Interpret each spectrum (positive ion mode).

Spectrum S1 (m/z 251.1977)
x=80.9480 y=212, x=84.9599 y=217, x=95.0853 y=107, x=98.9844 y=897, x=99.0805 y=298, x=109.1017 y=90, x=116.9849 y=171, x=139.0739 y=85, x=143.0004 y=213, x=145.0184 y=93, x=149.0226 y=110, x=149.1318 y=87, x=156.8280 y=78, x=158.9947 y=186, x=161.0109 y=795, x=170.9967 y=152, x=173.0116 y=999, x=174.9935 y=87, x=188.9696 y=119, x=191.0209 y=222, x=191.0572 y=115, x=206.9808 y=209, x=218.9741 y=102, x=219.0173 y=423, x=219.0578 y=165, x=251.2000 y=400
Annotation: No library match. No confident formula. By mass alone: 99.0805 C6H11O+. The spectrum may be mixed. Eluted at 14.7 min. Energy setting: 32.

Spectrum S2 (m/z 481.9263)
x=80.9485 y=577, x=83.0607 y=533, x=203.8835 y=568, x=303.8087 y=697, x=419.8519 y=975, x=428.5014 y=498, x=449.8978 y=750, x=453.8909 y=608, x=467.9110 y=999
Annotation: Likely inorganic or metal-containing ion. Estimated probability 0.80. Eluted at 14.7 min. Energy setting: 32.

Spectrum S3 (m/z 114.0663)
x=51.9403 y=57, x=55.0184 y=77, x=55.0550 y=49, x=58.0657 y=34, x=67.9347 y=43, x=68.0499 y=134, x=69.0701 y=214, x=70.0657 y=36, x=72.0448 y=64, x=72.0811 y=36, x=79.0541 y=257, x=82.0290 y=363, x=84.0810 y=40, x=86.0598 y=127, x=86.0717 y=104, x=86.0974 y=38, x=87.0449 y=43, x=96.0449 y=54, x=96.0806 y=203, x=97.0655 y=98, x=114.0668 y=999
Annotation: Ion formula C4H8N3O+; adduct and structure open. The spectrum may be mixed. Eluted at 14.7 min. Energy setting: 32.

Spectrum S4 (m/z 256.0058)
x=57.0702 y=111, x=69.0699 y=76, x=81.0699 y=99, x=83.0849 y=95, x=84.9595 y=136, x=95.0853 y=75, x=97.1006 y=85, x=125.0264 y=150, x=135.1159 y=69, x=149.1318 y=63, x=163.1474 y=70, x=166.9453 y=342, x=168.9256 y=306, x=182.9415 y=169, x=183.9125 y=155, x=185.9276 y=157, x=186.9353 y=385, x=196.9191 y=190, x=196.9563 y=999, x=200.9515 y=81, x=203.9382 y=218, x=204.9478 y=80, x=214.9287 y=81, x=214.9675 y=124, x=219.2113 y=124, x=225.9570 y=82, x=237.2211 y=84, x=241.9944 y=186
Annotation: Likely inorganic or metal-containing ion. Estimated probability 0.80. Eluted at 14.7 min. Energy setting: 32.

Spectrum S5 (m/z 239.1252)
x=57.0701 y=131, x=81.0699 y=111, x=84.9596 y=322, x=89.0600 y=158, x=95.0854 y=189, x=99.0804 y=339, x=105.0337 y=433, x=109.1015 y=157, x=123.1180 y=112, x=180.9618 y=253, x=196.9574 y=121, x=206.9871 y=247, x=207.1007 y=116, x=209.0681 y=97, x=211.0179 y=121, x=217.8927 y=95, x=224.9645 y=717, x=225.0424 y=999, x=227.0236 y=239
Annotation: Likely metal adduct ion. Estimated probability 0.93. The spectrum may be mixed. Eluted at 14.7 min. Energy setting: 32.

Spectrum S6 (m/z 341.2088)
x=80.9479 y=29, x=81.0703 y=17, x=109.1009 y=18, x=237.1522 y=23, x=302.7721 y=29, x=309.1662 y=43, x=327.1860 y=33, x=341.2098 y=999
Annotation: Ion formula C20H30NaO3+; adduct and structure open. This ion alone may not settle the call. Eluted at 14.7 min. Energy setting: 32.

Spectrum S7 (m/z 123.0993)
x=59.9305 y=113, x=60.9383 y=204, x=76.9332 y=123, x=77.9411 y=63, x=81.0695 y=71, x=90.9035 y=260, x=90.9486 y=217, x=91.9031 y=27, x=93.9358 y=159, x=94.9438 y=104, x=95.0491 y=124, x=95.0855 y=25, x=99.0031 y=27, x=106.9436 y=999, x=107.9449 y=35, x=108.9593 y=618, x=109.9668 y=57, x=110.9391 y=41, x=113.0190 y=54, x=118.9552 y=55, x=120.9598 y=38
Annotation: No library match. No confident formula. The spectrum may be mixed. Eluted at 14.8 min. Energy setting: 32.

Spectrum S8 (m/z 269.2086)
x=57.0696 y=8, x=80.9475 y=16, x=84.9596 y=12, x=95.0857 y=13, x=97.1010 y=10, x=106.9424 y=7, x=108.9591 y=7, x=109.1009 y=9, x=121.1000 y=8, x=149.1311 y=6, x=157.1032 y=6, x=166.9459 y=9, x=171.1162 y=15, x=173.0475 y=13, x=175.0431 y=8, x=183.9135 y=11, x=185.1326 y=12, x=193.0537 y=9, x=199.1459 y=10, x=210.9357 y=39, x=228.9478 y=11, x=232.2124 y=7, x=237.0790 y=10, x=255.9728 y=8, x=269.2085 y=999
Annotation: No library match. No confident formula. By mass alone: 57.0696 C4H9+. Eluted at 14.8 min. Energy setting: 32.

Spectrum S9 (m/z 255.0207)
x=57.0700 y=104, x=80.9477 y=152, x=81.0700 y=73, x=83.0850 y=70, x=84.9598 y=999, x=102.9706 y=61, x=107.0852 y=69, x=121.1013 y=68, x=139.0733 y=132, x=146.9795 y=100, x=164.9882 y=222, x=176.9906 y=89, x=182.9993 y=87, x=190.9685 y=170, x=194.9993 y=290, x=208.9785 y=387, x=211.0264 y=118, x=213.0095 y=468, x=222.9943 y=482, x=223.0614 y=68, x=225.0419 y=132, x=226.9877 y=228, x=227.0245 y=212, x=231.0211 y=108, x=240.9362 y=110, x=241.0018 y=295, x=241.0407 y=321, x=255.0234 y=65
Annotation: Reads as calcium adduct ion (CaC6H15O6S+). Estimated probability 0.57. The spectrum may be mixed. Eluted at 14.8 min. Energy setting: 32.

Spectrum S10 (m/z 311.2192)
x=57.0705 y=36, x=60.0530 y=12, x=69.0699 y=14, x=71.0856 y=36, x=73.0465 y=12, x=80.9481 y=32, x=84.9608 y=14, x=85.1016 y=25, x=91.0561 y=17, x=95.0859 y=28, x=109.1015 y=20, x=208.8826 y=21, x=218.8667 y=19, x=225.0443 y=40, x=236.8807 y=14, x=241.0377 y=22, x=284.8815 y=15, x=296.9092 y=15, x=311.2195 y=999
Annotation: Ion formula probably C16H32NaO4+. A better scan would help confirm this. Eluted at 14.8 min. Energy setting: 32.

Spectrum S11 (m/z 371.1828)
x=73.0470 y=31, x=91.0574 y=26, x=105.0721 y=6, x=111.0423 y=39 C4H8NaO2+, x=161.1323 y=6, x=171.0048 y=12, x=202.8732 y=17, x=218.8684 y=9, x=220.8843 y=13, x=259.0576 y=295 C12H12NaO5+ loss of C8H16, x=259.1202 y=8, x=268.2617 y=19, x=268.9757 y=7, x=285.0088 y=48, x=291.7443 y=6, x=304.9396 y=19, x=310.9351 y=9, x=311.2946 y=14, x=322.9552 y=27, x=325.3333 y=11, x=335.4005 y=9, x=355.0719 y=34, x=371.1820 y=999 C20H28NaO5+ (precursor)
Annotation: Likely formula C20H28O5 ([M+Na]+, ion C20H28NaO5+). Estimated probability 0.82. Eluted at 14.8 min. Energy setting: 32.

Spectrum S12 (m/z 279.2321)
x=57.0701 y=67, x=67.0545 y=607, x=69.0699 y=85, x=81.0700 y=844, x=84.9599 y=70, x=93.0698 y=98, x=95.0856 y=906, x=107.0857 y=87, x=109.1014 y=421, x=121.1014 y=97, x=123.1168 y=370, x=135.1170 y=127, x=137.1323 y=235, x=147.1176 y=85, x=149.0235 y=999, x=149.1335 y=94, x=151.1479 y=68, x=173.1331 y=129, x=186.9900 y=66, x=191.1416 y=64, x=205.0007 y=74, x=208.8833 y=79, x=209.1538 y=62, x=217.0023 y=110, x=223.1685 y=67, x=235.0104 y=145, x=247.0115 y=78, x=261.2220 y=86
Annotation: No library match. No confident formula. By mass alone: 151.1479 C11H19+, 137.1323 C10H17+, 135.1170 C10H15+, 123.1168 C9H15+, 121.1014 C9H13+, 109.1014 C8H13+, 107.0857 C8H11+, 95.0856 C7H11+, 93.0698 C7H9+, 81.0700 C6H9+, 69.0699 C5H9+, 67.0545 C5H7+, 57.0701 C4H9+. The spectrum may be mixed. Eluted at 14.8 min. Energy setting: 32.

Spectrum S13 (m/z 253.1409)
x=57.0706 y=174 C4H9+ loss of C8H13NaO4, x=67.0545 y=93 C5H7+ loss of C7H15NaO4, x=69.0703 y=114 C5H9+ loss of C7H13NaO4, x=80.9482 y=72, x=81.0700 y=150 C6H9+ loss of C6H13NaO4, x=83.0856 y=103 C6H11+ loss of C6H11NaO4, x=84.9598 y=276, x=95.0497 y=67 C6H7O+ loss of C6H15NaO3, x=95.0859 y=248 C7H11+ loss of C5H11NaO4, x=97.1014 y=76 C7H13+ loss of C5H9NaO4, x=98.9844 y=439, x=99.0805 y=93 C6H11O+ loss of C6H11NaO3, x=109.1016 y=197 C8H13+ loss of C4H9NaO4, x=119.0851 y=74 C9H11+ loss of C3H11NaO4, x=121.1024 y=83, x=123.0452 y=74, x=123.1171 y=122 C9H15+ loss of C3H7NaO4, x=137.1333 y=114 C10H17+ loss of C2H5NaO4, x=141.0549 y=340 C7H9O3+ loss of C5H13NaO, x=144.9960 y=88, x=163.0075 y=212, x=175.0053 y=298, x=179.1085 y=148, x=197.1173 y=999 C11H17O3+ loss of CH5NaO, x=207.2124 y=109, x=217.1959 y=154, x=235.2063 y=156, x=253.1419 y=573 C12H22NaO4+ (precursor)
Annotation: Ion formula probably C12H22NaO4+. The call may need more than this one scan. Estimated probability 0.74. The spectrum may be mixed. Eluted at 14.8 min. Energy setting: 32.

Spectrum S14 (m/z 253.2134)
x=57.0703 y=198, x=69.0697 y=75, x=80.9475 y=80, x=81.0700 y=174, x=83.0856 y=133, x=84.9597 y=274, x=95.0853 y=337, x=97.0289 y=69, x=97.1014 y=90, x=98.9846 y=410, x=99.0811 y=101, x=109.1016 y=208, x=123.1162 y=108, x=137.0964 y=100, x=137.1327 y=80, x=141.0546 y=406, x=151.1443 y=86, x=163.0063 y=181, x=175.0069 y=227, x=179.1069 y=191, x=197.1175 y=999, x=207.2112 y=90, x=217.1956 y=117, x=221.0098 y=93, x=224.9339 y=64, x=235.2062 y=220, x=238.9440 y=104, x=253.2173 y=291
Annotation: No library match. No confident formula. By mass alone: 57.0703 C4H9+. The spectrum may be mixed. Eluted at 14.8 min. Energy setting: 32.

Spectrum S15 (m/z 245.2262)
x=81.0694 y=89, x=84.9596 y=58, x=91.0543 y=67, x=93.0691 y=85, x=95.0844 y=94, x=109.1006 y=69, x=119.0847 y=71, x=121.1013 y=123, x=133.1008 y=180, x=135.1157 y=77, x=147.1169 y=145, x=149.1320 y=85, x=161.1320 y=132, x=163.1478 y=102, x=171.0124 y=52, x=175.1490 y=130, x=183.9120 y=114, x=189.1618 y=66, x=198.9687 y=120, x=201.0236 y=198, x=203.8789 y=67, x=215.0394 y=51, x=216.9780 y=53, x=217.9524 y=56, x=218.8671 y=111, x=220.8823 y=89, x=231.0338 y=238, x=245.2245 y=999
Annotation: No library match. No confident formula. By mass alone: 163.1478 C12H19+, 147.1169 C11H15+, 133.1008 C10H13+, 121.1013 C9H13+, 91.0543 C7H7+, 81.0694 C6H9+. Possible markers: 91.0543 (benzyl or tropylium). The spectrum may be mixed. Eluted at 14.8 min. Energy setting: 32.

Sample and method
Instrument: Thermo Q Exactive HF-X Orbitrap
Run type: pooled QC
Sample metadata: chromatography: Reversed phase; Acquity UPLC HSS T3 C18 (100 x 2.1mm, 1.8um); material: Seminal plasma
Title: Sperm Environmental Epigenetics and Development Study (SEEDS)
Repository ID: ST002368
